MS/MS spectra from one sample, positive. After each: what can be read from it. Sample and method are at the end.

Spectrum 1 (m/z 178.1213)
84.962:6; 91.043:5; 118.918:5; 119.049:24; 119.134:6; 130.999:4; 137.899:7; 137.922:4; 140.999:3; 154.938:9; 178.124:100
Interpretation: Tentative composition C11H16NO+. A better scan would help confirm this. Observed at 4.4 min.

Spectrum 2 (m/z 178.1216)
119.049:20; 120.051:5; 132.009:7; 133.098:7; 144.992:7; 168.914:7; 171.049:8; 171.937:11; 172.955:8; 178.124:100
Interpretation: Ion formula C11H16NO+; adduct and structure open. A better scan would help confirm this. Observed at 5.0 min.

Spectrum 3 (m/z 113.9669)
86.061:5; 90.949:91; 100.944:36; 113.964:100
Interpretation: Reads as inorganic or metal-containing ion. Estimated probability 0.80. Observed at 3.6 min.

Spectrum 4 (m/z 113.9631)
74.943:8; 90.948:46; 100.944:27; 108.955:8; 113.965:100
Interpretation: Probably not a sample metabolite as such: iron adduct ion, FeC2H4NO+. A better scan would help confirm this. Estimated probability 0.92. Observed at 2.7 min.

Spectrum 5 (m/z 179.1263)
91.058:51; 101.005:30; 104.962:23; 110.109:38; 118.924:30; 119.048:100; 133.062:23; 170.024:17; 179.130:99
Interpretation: Tentative composition C11H16NO+. What was isolated is the M+1 isotope of that ion. Observed at 3.3 min.

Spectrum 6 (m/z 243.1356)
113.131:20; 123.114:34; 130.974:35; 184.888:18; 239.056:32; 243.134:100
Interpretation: Tentative composition C14H20NaO2+. Observed at 5.7 min.

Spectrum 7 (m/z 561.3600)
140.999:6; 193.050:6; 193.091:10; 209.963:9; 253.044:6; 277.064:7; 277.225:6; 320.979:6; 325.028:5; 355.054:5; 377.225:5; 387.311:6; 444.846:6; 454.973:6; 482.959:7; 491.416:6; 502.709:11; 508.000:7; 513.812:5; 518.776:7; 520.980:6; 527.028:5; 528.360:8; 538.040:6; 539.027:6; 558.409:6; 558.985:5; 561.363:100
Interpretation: Tentative composition C27H54NaO10+. This ion alone may not settle the call. Observed at 4.8 min.

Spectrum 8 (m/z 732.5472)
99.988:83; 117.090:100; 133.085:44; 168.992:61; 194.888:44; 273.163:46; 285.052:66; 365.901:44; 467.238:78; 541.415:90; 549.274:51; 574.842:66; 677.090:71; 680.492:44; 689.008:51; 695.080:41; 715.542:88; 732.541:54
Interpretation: Tentative composition C36H78NO13+. A better scan would help confirm this. Observed at 5.5 min.

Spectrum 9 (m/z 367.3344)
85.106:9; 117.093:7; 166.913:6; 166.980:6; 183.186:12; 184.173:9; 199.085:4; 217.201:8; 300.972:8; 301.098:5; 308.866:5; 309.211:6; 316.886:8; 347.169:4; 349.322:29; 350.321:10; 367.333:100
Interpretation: Tentative composition C22H43N2O2+. A better scan would help confirm this. Observed at 5.1 min.

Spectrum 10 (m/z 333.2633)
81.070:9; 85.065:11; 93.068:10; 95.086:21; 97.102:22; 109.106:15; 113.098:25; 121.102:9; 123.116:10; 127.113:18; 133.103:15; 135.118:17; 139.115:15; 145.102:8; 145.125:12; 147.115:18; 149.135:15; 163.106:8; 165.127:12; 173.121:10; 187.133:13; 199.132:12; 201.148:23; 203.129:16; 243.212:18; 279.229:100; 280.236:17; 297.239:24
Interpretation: Tentative composition C18H37O5+. A better scan would help confirm this. Observed at 4.8 min.

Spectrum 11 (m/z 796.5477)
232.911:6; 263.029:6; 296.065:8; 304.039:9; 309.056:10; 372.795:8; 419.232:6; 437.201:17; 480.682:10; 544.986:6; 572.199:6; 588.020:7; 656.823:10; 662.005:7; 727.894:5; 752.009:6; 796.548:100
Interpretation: Tentative composition C42H80NNaO9P+. This ion alone may not settle the call. Observed at 5.8 min.

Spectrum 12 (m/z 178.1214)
85.962:6; 119.050:50 <C8H7O+>; 135.927:4; 141.970:7; 151.107:6; 159.117:6; 166.950:12; 172.948:9; 176.150:5; 178.123:100 <precursor>
Interpretation: Tentative composition C11H16NO+. A better scan would help confirm this. Estimated probability 0.83. Observed at 3.6 min.
Structure candidates for C11H16NO [M]+, most likely first: (2-formylphenyl)methyl-trimethylazanium, C[N+](C)(C)Cc1ccccc1C=O: 18% | [(E)-2-(4-hydroxyphenyl)ethenyl]-trimethylazanium, C[N+](C)(C)C=Cc1ccc(O)cc1: 4% | trimethyl(phenacyl)azanium, C[N+](C)(C)CC(=O)c1ccccc1: 4% | trimethyl-(4-methylbenzoyl)azanium, Cc1ccc(C(=O)[N+](C)(C)C)cc1: 3% | other: 71%

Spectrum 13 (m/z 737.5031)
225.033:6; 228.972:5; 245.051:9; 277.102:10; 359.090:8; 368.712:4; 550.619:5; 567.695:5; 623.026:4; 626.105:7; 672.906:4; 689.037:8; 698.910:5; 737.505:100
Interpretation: Tentative composition C36H74NaO13+. This ion alone may not settle the call. Observed at 5.5 min.

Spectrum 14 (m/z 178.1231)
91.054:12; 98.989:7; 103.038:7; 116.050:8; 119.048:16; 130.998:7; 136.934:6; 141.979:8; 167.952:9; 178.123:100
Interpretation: Ion C11H16NO+, likely [M+H]+ of C11H15NO; structure open. Observed at 2.9 min.

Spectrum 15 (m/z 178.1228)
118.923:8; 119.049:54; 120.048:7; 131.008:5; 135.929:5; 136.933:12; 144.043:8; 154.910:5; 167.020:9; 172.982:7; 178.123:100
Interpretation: Tentative composition C11H16NO+. Observed at 2.4 min.

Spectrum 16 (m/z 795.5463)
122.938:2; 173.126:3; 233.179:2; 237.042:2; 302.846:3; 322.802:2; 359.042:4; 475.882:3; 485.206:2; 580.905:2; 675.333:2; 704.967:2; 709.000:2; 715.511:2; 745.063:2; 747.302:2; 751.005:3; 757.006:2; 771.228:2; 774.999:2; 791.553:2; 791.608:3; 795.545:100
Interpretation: Tentative composition C39H80NaO14+. This ion alone may not settle the call. Observed at 5.8 min.

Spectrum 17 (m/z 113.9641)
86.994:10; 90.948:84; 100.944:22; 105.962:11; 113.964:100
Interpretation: Probably not a sample metabolite as such: iron adduct ion, FeC2H4NO+. A better scan would help confirm this. Estimated probability 0.94. Observed at 2.3 min.

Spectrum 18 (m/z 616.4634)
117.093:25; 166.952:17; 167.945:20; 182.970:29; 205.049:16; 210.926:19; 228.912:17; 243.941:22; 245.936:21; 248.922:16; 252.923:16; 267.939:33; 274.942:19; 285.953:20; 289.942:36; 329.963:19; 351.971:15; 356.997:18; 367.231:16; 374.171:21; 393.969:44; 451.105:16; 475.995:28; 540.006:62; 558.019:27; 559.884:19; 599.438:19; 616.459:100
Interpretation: Tentative composition C30H66NO11+. A better scan would help confirm this. Much of the strong signal is not assigned to this ion. Observed at 5.0 min.

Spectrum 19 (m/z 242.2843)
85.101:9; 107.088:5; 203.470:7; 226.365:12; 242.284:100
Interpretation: Tentative composition C16H36N+. A better scan would help confirm this. Observed at 5.0 min.

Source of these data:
MS platform: maXis
Study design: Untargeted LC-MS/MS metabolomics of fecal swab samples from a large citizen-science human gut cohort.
This injection: run type: blank
Data set: AmericanGut3K dataset
Tags: Fecal
Accession: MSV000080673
